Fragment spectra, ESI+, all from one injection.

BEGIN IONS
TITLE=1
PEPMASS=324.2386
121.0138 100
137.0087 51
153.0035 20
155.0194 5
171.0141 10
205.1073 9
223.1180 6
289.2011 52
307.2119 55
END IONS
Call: Precursor loses NH3 to 307.2119, H2O + NH3 to 289.2011. Formula: undetermined. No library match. Retention time: 12.4 min.

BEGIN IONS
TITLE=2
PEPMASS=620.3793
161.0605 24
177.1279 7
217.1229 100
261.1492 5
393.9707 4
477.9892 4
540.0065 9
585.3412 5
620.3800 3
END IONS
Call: Assigned ions: 261.1492 C16H21O3+, 217.1229 C14H17O2+, 177.1279 C12H17O+, 161.0605 C10H9O2+. C34H54NO9+; most likely C34H50O9 as [M+NH4]+. No structure assigned. Retention time: 12.1 min.
Structure candidates for C34H50O9 [M+NH4]+, most likely first: Cc1cc(CCC(=O)OCCOCCOCCOC(=O)CC(O)c2cc(C)c(O)c(C(C)(C)C)c2)cc(C(C)(C)C)c1O (in silico) (0.11) | Cc1cc(CCC(=O)OCCOCCOCCOC(=O)CCc2cc(CO)c(O)c(C(C)(C)C)c2)cc(C(C)(C)C)c1O (in silico) (0.07) | other (0.82)

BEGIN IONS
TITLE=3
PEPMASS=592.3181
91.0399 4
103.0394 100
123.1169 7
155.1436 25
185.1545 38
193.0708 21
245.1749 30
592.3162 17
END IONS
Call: Low-mass fragments fit 123.1169 C9H15+, 103.0394 C4H7O3+. Ranked ion formulas (unconfirmed): C24H50NO15+ 0.08. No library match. Retention time: 12.2 min.

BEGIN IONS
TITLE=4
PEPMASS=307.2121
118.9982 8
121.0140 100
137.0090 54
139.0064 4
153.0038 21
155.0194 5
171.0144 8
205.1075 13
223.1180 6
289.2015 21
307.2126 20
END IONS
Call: Precursor loses H2O to 289.2015. Ranked ion formulas (unconfirmed): C16H27N4O2+ 0.19. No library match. Retention time: 12.7 min.

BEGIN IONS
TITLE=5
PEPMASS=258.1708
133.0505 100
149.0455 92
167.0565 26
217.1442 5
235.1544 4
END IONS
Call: Likely siloxane background ion. Retention time: 13.2 min.

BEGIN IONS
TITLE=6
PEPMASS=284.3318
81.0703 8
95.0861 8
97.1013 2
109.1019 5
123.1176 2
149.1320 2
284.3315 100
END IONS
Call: Tentative composition C19H42N+. Retention time: 13.5 min.

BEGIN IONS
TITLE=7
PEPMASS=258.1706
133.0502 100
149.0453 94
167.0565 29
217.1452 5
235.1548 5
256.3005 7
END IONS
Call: Likely siloxane background ion. Retention time: 12.3 min.

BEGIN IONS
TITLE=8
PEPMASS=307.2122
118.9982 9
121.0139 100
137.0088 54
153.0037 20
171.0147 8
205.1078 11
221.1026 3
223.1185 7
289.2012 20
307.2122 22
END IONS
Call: Precursor loses H2O to 289.2012. Ranked ion formulas (unconfirmed): C16H27N4O2+ 0.23. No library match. Retention time: 13.6 min.

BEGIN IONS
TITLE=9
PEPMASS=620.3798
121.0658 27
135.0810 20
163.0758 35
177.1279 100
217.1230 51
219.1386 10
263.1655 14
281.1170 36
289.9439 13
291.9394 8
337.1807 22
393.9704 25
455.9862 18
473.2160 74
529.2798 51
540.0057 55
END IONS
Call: Low-mass fragments fit 135.0810 C9H11O+, 121.0658 C8H9O+. Formula: undetermined. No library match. Retention time: 13.1 min.

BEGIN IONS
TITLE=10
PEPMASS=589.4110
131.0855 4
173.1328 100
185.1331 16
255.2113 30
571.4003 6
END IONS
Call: Ranked ion formulas (unconfirmed): C35H57O7+ 0.86. Top candidate: [M+H]+ of C35H56O7. If C35H57O7+: assigned ions: 571.4003 C35H55O6+, 255.2113 C19H27+, 185.1331 C14H17+, 173.1328 C13H17+. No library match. Retention time: 12.6 min.

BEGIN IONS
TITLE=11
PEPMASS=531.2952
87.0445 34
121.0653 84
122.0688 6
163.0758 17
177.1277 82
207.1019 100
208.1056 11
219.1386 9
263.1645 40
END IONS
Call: Peaks explained: 207.1019 C12H15O3+, 121.0653 C8H9O+. Likely Cc1cc(CCC(=O)OCCOCCOCCOC(=O)CCc2cc(C)c(O)c(C(C)(C)C)c2)ccc1O (C30H42O8, [M+H]+). Class: Benzene and substituted derivatives. Retention time: 13.7 min.
Structure candidates for C30H42O8 [M+H]+, most likely first: Cc1cc(CCC(=O)OCCOCCOCCOC(=O)CCc2cc(C)c(O)c(C(C)(C)C)c2)ccc1O (0.72) | other (0.28)

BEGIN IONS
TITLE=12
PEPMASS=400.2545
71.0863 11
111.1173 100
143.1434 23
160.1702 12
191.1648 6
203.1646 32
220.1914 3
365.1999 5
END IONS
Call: Ranked ion formulas (unconfirmed): C17H38NO9+ 0.59; C21H38NO4S+ 0.08. If C17H38NO9+: main product ions: 203.1646 C11H23O3+, 160.1702 C9H22NO+, 143.1434 C9H19O+, 111.1173 C8H15+. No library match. Retention time: 12.0 min.

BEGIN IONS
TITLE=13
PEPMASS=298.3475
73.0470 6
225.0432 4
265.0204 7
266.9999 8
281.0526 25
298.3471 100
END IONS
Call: Likely siloxane background ion. Retention time: 14.1 min.

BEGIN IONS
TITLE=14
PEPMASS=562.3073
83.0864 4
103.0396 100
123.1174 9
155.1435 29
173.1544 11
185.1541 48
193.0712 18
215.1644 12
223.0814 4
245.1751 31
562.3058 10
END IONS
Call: Low-mass fragments fit 173.1544 C10H21O2+, 123.1174 C9H15+, 103.0396 C4H7O3+. Ranked ion formulas (unconfirmed): C23H48NO14+ 0.13. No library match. Retention time: 12.1 min.

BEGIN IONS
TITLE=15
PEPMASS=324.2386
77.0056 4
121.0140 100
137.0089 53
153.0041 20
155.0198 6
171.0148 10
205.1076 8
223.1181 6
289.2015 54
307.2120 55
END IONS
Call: Precursor loses NH3 to 307.2120, H2O + NH3 to 289.2015. Formula: undetermined. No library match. Retention time: 12.9 min.

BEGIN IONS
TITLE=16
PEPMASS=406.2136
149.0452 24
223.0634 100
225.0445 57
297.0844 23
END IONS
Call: Tentative composition C24H28N3O3+. Retention time: 12.0 min.

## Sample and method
Acquired on: impact II
Run type: blank
Data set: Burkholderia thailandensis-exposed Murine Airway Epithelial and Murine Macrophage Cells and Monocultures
